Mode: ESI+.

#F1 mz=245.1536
245.154 100 C16H21O2+ precursor
231.159 70
135.117 68 C10H15+
153.128 47 C10H17O+ loss of C6H4O
227.143 23 C16H19O+ loss of H2O
163.112 20 C11H15O+ loss of C5H6O
199.149 18 C15H19+ loss of CH2O2
185.133 17 C14H17+ loss of C2H4O2
107.086 14 C8H11+
157.101 14 C12H13+ loss of C4H8O2
What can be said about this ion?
Composition C16H21O2+; not identified further. Eluted at 10.1 min.

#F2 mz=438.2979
182.058 100 C5H13NO4P+
313.274 35
420.285 27
95.086 22 C7H11+
109.102 22 C8H13+
133.101 19
119.086 18 C9H11+
81.071 17 C6H9+
164.047 16 C5H11NO3P+
105.070 16 C8H9+
What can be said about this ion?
C21H45NO6P+; most likely C21H44NO6P as [M+H]+. No structure assigned. A better scan would help confirm this. Eluted at 10.2 min.

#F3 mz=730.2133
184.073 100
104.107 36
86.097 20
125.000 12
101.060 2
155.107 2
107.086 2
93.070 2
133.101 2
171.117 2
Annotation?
Low-mass fragments fit 104.107 C5H14NO+, 86.097 C5H12N+. Eluted at 10.2 min.

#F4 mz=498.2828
313.274 100
88.040 40 C3H6NO2+
155.010 29 C3H8O5P+
106.050 19 C3H8NO3+
184.073 17 C5H15NO4P+
95.086 14 C7H11+
393.240 12
236.150 11 C10H22NO5+
326.269 9 C19H36NO3+
81.070 9 C6H9+
What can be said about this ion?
Composition C22H45NO9P+; not identified further. Likely class: Glycerophospholipids. Eluted at 10.2 min.

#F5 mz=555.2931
155.011 100 C3H8O5P+
313.274 70
98.985 28 H4O4P+
95.086 14 C7H11+
81.071 11 C6H9+
109.102 8 C8H13+
85.102 8 C6H13+
83.086 7 C6H11+
239.237 6 C16H31O+
123.117 5 C9H15+
Identity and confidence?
Likely the lipid LPI 16:0 (C25H49O12P, [M+H-H2O]+). Eluted at 10.2 min.

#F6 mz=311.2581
215.143 100
167.062 74
145.101 72
109.065 65 C7H9O+
95.086 57 C7H11+
109.102 54 C8H13+
121.101 53 C9H13+
81.071 52 C6H9+
139.031 51
131.086 49 C10H11+
What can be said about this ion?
Composition C19H35O3+; not identified further. A better scan would help confirm this. Eluted at 10.2 min.

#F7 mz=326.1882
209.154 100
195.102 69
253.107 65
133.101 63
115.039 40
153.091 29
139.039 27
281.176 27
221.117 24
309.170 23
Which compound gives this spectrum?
Low-mass fragments fit 115.039 C5H7O3+. Eluted at 10.2 min.

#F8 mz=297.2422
279.232 100
109.102 72 C8H13+
133.101 59
265.180 44
237.128 43
95.086 38 C7H11+
107.086 36 C8H11+
81.071 34 C6H9+
233.154 32
121.102 28 C9H13+
Which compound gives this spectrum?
C18H33O3+; most likely C18H32O3 as [M+H]+. No structure assigned. Eluted at 10.2 min.

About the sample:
Instrument: Q Exactive
Preparation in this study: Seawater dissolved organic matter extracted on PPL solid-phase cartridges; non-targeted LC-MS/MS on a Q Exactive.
This injection: run type: pooled QC
Study: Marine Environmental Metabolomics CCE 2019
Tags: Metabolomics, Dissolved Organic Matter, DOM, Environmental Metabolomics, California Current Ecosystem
